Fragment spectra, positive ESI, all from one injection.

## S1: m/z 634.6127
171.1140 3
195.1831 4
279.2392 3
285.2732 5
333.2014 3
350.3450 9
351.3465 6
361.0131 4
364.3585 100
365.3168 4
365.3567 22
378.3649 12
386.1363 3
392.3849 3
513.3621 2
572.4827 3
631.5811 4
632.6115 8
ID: A weak lead: Cer 41:2;O2, C41H79NO3, [M+H]+. A better scan would help confirm this. Eluted at 10.1 min.
Annotated peaks: 364.3585 C24H46NO+

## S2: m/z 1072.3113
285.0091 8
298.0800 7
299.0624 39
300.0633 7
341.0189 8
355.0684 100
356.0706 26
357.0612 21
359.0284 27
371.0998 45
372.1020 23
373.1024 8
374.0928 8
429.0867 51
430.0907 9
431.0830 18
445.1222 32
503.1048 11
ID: Likely siloxane background ion. Eluted at 10.4 min.

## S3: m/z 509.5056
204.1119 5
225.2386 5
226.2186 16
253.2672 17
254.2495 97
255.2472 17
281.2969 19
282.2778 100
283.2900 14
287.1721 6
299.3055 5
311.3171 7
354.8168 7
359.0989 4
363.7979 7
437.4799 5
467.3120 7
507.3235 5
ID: Ion formula probably C32H65N2O2+. A better scan would help confirm this. Eluted at 10.6 min.

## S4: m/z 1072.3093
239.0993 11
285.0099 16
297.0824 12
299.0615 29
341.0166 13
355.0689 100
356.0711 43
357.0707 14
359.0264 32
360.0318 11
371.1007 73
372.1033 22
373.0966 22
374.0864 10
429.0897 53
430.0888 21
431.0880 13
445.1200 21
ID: Likely siloxane background ion. Eluted at 10.4 min.

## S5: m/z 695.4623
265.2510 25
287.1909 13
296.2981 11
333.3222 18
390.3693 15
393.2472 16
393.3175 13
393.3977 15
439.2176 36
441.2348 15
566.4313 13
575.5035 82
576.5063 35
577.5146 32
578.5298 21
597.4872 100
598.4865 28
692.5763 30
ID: Ion C37H69NaO8P+, likely [M+Na]+ of C37H69O8P; structure open. Eluted at 10.6 min.

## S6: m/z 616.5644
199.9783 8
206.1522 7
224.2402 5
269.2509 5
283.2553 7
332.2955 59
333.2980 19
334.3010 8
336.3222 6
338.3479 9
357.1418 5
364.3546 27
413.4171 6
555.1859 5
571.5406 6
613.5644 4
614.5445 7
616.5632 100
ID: Ion C38H75NNaO3+, likely [M+Na]+ of C38H75NO3; structure open. Class: Fatty Acyls. This ion alone may not settle the call. Eluted at 10.4 min.
Annotated peaks: 206.1522 C11H21NNaO+; 332.2955 C22H38NO+; 336.3222 C20H43NNaO+; 364.3546 C22H47NNaO+; 571.5406 C37H72NaO2+ (CH3NO lost); 616.5632 C38H75NNaO3+ precursor

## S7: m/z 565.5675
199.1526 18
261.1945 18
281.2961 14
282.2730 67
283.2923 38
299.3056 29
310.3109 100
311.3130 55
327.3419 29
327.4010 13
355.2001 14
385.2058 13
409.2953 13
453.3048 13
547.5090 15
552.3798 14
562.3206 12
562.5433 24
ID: Ion formula probably C36H73N2O2+. Much of the strong signal is not assigned to this ion. Eluted at 9.9 min.

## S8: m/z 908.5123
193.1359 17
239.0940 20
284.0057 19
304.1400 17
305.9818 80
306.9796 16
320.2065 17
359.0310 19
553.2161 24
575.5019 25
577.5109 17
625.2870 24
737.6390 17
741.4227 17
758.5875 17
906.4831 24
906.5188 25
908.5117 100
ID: Ion C49H75NNaO13+, likely [M+Na]+ of C49H75NO13; structure open. Eluted at 10.3 min.
Annotated peaks: 239.0940 C15H13NO2+•; 304.1400 C13H22NO7+; 305.9818 C7H7NaO12+•; 306.9796 C8H5NO12+•; 320.2065 C15H30NO6+; 553.2161 C26H35NO12+•; 741.4227 C42H61O11+ (C7H14NNaO2 lost); 908.5117 C49H75NNaO13+ precursor

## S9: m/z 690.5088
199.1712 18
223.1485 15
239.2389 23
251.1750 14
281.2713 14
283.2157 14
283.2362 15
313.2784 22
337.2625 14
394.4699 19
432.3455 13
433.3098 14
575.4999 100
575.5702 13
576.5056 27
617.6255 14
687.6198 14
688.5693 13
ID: Ion formula probably C37H73NO8P+. A better scan would help confirm this. Eluted at 10.7 min.

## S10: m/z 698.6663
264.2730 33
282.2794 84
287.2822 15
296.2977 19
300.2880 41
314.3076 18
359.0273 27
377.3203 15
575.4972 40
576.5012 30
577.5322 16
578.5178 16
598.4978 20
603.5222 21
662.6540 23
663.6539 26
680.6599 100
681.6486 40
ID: Ion formula probably C43H88NO5+. Eluted at 10.2 min.

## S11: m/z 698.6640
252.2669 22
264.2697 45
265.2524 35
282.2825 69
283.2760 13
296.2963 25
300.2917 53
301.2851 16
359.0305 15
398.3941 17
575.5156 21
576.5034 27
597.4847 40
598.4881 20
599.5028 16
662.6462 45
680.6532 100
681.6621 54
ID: Ion C43H88NO5+, likely [M+H]+ of C43H87NO5; structure open. Eluted at 10.2 min.

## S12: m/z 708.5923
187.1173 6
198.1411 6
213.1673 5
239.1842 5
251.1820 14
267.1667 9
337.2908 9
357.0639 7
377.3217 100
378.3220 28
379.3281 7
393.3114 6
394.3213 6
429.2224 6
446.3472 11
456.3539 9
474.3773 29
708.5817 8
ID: Ion formula probably C46H78NO4+. A better scan would help confirm this. Eluted at 10.3 min.
Annotated peaks: 377.3217 C28H41+

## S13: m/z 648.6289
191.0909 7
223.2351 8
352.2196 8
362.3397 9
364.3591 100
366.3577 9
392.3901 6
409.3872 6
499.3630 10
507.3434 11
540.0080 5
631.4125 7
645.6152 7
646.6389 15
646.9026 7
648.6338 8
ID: Ion formula probably C42H82NO3+. A better scan would help confirm this. Eluted at 11.1 min.

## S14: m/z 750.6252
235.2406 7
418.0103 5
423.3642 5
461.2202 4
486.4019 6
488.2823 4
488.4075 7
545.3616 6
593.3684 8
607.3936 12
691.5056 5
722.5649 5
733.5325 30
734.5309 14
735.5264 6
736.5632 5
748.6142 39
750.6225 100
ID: Ion formula probably C45H84NO7+. A better scan would help confirm this. Eluted at 11.0 min.

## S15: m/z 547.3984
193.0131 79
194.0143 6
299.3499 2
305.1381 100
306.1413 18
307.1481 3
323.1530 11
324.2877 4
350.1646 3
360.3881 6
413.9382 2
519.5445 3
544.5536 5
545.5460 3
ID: Ion C33H55O6+, likely [M+H]+ of C33H54O6; structure open. Class: Benzene and substituted derivatives. Eluted at 10.8 min.
Annotated peaks: 193.0131 C9H5O5+; 305.1381 C17H21O5+
Candidates for C33H54O6 [M+H]+, with the chance of each: 27% Tris(2-ethylhexyl)trimellitate, CCCCC(CC)COC(=O)c1ccc(C(=O)OCC(CC)CCCC)c(C(=O)OCC(CC)CCCC)c1; 19% trioctyl benzene-1,2,4-tricarboxylate, CCCCCCCCOC(=O)c1ccc(C(=O)OCCCCCCCC)c(C(=O)OCCCCCCCC)c1; 5% tris(6-methylheptyl) benzene-1,2,4-tricarboxylate, CC(C)CCCCCOC(=O)c1ccc(C(=O)OCCCCCC(C)C)c(C(=O)OCCCCCC(C)C)c1; 4% trioctan-2-yl benzene-1,2,4-tricarboxylate, CCCCCCC(C)OC(=O)c1ccc(C(=O)OC(C)CCCCCC)c(C(=O)OC(C)CCCCCC)c1; 45% not listed

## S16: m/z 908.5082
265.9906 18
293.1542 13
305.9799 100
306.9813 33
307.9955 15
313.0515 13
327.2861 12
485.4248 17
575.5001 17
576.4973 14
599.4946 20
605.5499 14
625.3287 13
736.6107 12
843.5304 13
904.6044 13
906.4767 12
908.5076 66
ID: Ion formula probably C49H75NNaO13+. A better scan would help confirm this. Eluted at 10.2 min.

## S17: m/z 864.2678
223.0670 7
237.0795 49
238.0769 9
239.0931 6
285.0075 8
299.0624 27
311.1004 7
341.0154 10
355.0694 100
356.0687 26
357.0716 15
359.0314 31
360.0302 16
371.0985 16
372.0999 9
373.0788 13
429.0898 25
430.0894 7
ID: Likely siloxane background ion. Eluted at 10.5 min.

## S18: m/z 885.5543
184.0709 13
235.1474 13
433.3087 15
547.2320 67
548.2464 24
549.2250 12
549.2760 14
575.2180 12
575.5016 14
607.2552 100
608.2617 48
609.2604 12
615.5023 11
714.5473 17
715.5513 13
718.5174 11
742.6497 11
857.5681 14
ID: Ion formula probably C55H73N4O6+. Eluted at 10.4 min.
Annotated peaks: 184.0709 C7H10N3O3+; 235.1474 C18H19+; 433.3087 C30H41O2+; 547.2320 C33H31N4O4+; 549.2250 C35H33O6+; 575.2180 C35H31N2O6+; 607.2552 C35H35N4O6+; 608.2617 C35H36N4O6+•; 714.5473 C50H70N2O+•
Candidates for C55H72N4O6 [M+H]+, with the chance of each: 18% Pheophytin-b, C=Cc1c(C)c2cc3nc(c4c5[nH]c(cc6nc(cc1[nH]2)C(C=O)=C6CC)c(C)c5C(=O)C4C(=O)OC)C(CCC(=O)OCC=C(C)CCCC(C)CCCC(C)CCCC(C)C)C3C; 82% not listed

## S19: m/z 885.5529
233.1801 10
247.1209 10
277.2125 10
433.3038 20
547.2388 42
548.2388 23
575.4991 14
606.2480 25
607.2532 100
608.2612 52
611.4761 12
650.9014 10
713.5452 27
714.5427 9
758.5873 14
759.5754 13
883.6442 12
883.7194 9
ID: Ion C55H73N4O6+, likely [M+H]+ of C55H72N4O6; structure open. Class: Tetrapyrroles and derivatives. Eluted at 10.4 min.
Annotated peaks: 247.1209 C14H17NO3+•; 277.2125 C13H29N2O4+; 548.2388 C33H32N4O4+•; 606.2480 C35H34N4O6+•; 607.2532 C35H35N4O6+; 608.2612 C35H36N4O6+•
Candidates for C55H72N4O6 [M+H]+, with the chance of each: 20% Pheophytin-b, C=Cc1c(C)c2cc3nc(c4c5[nH]c(cc6nc(cc1[nH]2)C(C=O)=C6CC)c(C)c5C(=O)C4C(=O)OC)C(CCC(=O)OCC=C(C)CCCC(C)CCCC(C)CCCC(C)C)C3C; 8% C=CC1=C(C)c2cc3[nH]c(c4c5nc(cc6[nH]c(cc1n2)c(C=O)c6CC)C(C)=C5C(=O)C4C(=O)OC)C(CCC(=O)OCC=C(C)CCCC(C)CCCC(C)CCCC(C)C)C3C; 3% C=Cc1c(C=O)c2cc3nc(c4c5[nH]c(cc6nc(cc1[nH]2)C(C)=C6CC)c(C)c5C(=O)C4C(=O)OC)C(CCC(=O)OCC=C(C)CCCC(C)CCCC(C)CCCC(C)C)C3C; 69% not listed

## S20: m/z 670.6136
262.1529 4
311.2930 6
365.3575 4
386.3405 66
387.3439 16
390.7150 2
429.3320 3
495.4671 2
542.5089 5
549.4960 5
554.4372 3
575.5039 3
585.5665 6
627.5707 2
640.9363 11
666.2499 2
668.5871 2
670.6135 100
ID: Candidate ion formulas, none certain: C44H80NO3+, score 0.32. Eluted at 11.3 min.

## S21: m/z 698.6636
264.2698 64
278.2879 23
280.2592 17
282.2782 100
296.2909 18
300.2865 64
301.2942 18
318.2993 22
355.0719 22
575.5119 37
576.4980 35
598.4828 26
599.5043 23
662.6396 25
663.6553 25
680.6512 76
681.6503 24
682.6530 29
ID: Likely the lipid Cer 43:0;O4 (C43H87NO5, [M+H]+). Eluted at 10.2 min.

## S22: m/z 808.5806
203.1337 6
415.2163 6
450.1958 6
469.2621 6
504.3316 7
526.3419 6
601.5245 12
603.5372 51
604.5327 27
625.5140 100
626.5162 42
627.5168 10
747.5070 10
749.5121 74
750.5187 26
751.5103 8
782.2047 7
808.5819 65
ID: Ion C44H84NNaO8P+, likely [M+Na]+ of C44H84NO8P; structure open. Class: Glycerophospholipids. Eluted at 10.1 min.
Annotated peaks: 749.5121 C41H75NaO8P+ (C3H9N lost); 750.5187 C41H76NaO8P+•; 808.5819 C44H84NNaO8P+ precursor

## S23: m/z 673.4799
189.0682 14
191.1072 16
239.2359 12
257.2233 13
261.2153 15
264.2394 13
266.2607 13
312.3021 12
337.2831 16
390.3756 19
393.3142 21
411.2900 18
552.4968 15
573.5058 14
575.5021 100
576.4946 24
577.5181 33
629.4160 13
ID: Ion formula probably C37H70O8P+. Class: Glycerophospholipids. Eluted at 10.2 min.
Annotated peaks: 189.0682 C8H14O3P+; 191.1072 C12H15O2+; 239.2359 C16H31O+; 393.3142 C21H46O4P+; 575.5021 C37H67O4+ (H3PO4 lost); 577.5181 C37H69O4+ (HO4P lost); 629.4160 C34H62O8P+ (C3H8 lost)

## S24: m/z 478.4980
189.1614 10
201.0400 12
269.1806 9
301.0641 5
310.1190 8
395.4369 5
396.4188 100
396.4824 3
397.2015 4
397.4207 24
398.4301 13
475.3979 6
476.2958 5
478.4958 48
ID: Ion formula probably C32H64NO+. A better scan would help confirm this. Eluted at 10.1 min.
Annotated peaks: 396.4188 C26H54NO+ (C6H10 lost); 478.4958 C32H64NO+ precursor

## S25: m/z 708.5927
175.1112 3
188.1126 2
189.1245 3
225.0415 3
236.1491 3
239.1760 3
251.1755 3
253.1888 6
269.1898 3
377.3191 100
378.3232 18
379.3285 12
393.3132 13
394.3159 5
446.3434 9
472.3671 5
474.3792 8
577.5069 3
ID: Ion formula probably C46H78NO4+. A better scan would help confirm this. Eluted at 10.3 min.
Annotated peaks: 377.3191 C28H41+; 393.3132 C28H41O+

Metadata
Instrument: maXis
Run type: standard
Method: C18 reversed phase, ESI, maXis Q-TOF
Study: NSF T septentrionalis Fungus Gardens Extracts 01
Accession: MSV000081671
